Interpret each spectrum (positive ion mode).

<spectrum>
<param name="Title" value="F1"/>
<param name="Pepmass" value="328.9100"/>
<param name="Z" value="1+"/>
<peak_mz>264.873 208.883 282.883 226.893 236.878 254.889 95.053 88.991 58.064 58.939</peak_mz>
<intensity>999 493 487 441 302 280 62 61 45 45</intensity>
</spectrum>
Likely inorganic or metal-containing ion. (p = 0.80). tR 1.7 min.

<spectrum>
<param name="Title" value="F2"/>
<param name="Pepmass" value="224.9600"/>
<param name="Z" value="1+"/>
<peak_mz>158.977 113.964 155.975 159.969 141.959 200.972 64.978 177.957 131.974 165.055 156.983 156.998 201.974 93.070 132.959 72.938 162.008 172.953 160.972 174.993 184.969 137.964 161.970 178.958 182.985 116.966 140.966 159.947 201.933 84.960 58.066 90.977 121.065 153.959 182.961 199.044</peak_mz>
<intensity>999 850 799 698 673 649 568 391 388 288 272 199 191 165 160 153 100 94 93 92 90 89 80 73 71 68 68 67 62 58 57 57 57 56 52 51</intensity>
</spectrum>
Likely inorganic or metal-containing ion. (p = 0.80). tR 1.7 min.

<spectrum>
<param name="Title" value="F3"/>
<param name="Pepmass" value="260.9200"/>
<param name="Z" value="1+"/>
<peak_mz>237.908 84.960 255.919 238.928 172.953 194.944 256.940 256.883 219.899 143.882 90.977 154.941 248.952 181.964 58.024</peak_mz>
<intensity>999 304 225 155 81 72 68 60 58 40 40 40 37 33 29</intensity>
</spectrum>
Likely inorganic or metal-containing ion. (p = 0.80). tR 1.8 min.

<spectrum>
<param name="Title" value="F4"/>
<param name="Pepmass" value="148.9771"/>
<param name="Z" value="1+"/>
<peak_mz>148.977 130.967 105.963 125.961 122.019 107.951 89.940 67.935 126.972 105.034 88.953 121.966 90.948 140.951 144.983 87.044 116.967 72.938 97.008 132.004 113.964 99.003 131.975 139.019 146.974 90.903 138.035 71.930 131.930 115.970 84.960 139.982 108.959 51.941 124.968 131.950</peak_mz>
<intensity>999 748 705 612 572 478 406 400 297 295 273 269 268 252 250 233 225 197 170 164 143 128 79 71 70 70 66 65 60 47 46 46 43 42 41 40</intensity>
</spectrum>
Likely inorganic or metal-containing ion. (p = 0.80). tR 1.8 min.

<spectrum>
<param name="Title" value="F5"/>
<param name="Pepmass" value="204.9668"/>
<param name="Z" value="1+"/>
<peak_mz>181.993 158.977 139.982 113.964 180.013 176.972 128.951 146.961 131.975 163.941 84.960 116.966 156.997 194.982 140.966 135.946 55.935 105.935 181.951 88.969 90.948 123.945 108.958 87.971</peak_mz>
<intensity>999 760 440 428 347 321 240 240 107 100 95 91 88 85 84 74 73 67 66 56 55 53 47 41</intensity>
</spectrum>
Likely inorganic or metal-containing ion. (p = 0.80). tR 1.8 min.

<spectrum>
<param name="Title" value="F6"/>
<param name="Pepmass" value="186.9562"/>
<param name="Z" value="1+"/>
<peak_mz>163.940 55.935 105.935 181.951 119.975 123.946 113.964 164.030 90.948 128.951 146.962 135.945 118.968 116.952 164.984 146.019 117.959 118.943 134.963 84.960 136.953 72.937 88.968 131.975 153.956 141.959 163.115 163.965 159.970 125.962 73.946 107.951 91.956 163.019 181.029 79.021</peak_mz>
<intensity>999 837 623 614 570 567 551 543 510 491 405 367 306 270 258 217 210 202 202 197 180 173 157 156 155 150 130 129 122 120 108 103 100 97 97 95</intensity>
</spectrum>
Likely inorganic or metal-containing ion. (p = 0.80). tR 1.8 min.

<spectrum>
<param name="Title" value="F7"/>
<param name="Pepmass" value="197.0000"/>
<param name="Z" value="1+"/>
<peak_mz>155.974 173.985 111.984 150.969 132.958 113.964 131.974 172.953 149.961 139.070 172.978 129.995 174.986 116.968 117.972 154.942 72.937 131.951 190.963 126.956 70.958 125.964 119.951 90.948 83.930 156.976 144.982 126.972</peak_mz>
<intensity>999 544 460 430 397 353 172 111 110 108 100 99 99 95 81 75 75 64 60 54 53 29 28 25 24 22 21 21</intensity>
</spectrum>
Likely inorganic or metal-containing ion. (p = 0.80). tR 1.9 min.

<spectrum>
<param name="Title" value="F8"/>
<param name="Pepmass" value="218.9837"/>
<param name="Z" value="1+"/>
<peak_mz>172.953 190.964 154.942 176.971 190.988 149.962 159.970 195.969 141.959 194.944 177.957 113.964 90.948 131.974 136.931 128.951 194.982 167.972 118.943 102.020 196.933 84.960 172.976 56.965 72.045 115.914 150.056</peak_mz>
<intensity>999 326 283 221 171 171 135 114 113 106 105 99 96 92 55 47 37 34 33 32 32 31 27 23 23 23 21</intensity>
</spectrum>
Likely inorganic or metal-containing ion. (p = 0.80). tR 1.9 min.

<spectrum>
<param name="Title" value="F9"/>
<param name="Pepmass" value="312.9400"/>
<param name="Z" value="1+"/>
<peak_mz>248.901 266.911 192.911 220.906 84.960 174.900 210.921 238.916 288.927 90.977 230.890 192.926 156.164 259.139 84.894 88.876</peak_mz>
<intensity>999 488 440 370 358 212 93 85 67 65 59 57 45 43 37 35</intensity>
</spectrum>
Likely inorganic or metal-containing ion. (p = 0.80). tR 1.9 min.

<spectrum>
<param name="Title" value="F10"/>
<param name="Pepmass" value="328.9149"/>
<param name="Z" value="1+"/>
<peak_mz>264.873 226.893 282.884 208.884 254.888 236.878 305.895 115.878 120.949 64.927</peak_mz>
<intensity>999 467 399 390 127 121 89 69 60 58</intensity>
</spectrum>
Likely inorganic or metal-containing ion. (p = 0.80). tR 2.0 min.

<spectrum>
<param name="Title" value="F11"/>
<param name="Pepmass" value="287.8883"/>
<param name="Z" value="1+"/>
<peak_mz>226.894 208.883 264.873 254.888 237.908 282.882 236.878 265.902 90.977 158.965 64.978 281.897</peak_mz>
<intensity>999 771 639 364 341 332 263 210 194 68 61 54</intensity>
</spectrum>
Likely inorganic or metal-containing ion. (p = 0.80). tR 2.0 min.

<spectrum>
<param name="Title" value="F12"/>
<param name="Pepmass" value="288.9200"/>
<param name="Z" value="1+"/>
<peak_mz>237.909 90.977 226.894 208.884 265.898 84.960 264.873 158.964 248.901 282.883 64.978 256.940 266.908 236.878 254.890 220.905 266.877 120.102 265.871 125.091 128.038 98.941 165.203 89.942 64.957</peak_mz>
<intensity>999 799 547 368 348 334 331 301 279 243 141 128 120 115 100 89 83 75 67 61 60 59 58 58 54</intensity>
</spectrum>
Likely inorganic or metal-containing ion. (p = 0.80). tR 2.1 min.

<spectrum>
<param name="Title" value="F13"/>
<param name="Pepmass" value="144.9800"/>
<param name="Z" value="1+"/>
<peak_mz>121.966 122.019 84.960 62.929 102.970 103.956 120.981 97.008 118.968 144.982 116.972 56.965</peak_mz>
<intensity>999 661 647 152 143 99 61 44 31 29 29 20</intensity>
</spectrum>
Likely inorganic or metal-containing ion. (p = 0.80). tR 2.1 min.

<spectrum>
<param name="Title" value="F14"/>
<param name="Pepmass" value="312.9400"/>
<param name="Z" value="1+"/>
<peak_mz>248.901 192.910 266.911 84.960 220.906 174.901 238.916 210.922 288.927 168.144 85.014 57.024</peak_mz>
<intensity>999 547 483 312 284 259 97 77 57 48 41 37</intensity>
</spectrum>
Likely inorganic or metal-containing ion. (p = 0.80). tR 2.3 min.

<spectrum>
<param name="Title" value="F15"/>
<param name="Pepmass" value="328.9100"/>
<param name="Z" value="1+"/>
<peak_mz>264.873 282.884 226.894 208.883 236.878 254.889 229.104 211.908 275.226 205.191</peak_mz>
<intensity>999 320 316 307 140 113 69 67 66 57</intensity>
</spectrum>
Likely inorganic or metal-containing ion. (p = 0.80). tR 2.3 min.

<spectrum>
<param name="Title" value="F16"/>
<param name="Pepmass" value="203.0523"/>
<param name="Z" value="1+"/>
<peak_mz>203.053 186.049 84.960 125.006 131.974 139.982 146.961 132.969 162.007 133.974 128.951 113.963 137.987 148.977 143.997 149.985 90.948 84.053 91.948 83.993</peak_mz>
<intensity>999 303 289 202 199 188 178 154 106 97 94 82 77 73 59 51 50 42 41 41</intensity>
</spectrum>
Tentatively Diphenylsulfoxide, [O-][S+](c1ccccc1)c1ccccc1 or a related isomer (C12H10OS, [M+H]+). tR 2.3 min.

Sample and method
MS platform: Q-Exactive plus
Study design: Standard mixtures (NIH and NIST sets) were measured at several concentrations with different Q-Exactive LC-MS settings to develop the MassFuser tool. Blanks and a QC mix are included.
Run type: blank
Study: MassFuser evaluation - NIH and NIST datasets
